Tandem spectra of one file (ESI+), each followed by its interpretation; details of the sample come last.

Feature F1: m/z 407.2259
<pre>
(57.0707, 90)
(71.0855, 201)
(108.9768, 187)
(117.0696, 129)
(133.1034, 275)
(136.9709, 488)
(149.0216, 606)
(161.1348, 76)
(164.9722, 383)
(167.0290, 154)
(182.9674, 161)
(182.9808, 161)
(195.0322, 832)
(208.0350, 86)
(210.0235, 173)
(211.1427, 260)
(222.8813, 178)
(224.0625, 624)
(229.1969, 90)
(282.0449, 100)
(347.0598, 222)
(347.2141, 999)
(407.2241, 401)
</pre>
By mass alone: 117.0696 C9H9+, 71.0855 C5H11+, 57.0707 C4H9+. RT = 4.1 min

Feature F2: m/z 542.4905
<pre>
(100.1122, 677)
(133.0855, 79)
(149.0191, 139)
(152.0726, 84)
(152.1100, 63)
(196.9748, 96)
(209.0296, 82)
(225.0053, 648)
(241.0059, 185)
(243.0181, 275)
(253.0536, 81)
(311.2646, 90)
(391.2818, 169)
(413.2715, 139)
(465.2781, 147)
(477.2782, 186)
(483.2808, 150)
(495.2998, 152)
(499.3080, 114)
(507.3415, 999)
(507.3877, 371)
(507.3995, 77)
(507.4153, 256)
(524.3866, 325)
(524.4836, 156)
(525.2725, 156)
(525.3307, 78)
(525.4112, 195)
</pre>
By mass alone: 100.1122 C6H14N+. RT = 4.1 min

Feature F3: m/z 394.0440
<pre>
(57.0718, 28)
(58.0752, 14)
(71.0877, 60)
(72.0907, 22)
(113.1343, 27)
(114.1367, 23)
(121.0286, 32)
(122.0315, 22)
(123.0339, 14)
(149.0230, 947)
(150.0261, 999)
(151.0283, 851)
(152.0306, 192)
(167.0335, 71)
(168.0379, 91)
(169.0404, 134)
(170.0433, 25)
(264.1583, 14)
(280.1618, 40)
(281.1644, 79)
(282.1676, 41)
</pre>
No annotation. RT = 4.1 min

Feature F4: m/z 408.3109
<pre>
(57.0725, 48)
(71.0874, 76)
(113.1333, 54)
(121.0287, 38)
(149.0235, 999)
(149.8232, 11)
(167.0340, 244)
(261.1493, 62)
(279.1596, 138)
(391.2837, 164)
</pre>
Ion C24H42NO4+, likely [M+NH4]+ of C24H38O4; structure open. RT = 4.2 min.
Peaks: m/z 113.1333 C8H17+; m/z 149.0235 C8H5O3+; m/z 167.0340 C8H7O4+; m/z 279.1596 C16H23O4+; m/z 391.2837 C24H39O4+ loss of NH3
Candidates for C24H38O4 [M+NH4]+, with the chance of each: Bis(2-ethylhexyl) terephthalate, CCCCC(CC)COC(=O)c1ccc(C(=O)OCC(CC)CCCC)cc1 30%; bis(2-ethylhexyl) benzene-1,3-dicarboxylate, CCCCC(CC)COC(=O)c1cccc(C(=O)OCC(CC)CCCC)c1 9%; dioctyl benzene-1,4-dicarboxylate, CCCCCCCCOC(=O)c1ccc(C(=O)OCCCCCCCC)cc1 6%; bis(6-methylheptyl) benzene-1,3-dicarboxylate, CC(C)CCCCCOC(=O)c1cccc(C(=O)OCCCCCC(C)C)c1 4%; dioctyl benzene-1,3-dicarboxylate, CCCCCCCCOC(=O)c1cccc(C(=O)OCCCCCCCC)c1 4%; not listed 47%

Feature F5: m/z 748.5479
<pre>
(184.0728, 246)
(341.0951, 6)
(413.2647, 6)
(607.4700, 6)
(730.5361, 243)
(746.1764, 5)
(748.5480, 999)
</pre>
Ion C40H79NO9P+, likely [M+H]+ of C40H78NO9P; structure open. This scan alone may not settle the call. RT = 4.3 min.
Peaks: m/z 184.0728 C5H15NO4P+; m/z 730.5361 C40H77NO8P+ loss of H2O; m/z 748.5480 C40H79NO9P+ precursor

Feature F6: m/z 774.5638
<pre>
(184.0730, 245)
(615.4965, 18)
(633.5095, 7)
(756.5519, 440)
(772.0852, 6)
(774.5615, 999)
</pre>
Likely the lipid PC 34:2;O (C42H80NO9P, [M+H]+). RT = 4.4 min.
Peaks: m/z 184.0730 C5H15NO4P+; m/z 615.4965 C39H67O5+; m/z 756.5519 C42H79NO8P+ loss of H2O; m/z 774.5615 C42H81NO9P+ precursor

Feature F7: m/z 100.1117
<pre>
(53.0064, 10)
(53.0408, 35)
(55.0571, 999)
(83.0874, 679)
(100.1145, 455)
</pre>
Best ion formula, uncertain: C6H14N+. This scan alone may not settle the call. RT = 4.4 min

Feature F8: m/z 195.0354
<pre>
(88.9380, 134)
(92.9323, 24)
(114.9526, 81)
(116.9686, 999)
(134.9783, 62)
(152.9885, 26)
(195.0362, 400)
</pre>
Reads as inorganic or metal-containing ion. RT = 4.4 min

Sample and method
Source: Homo sapiens
Material: cultured liver cells
Strain: Huh-7
Method: positive mode QTOF
Study: Metabolomics Workbench ST000665 - GNPS - Nonalcoholic fatty liver disease (NAFLD) Studies
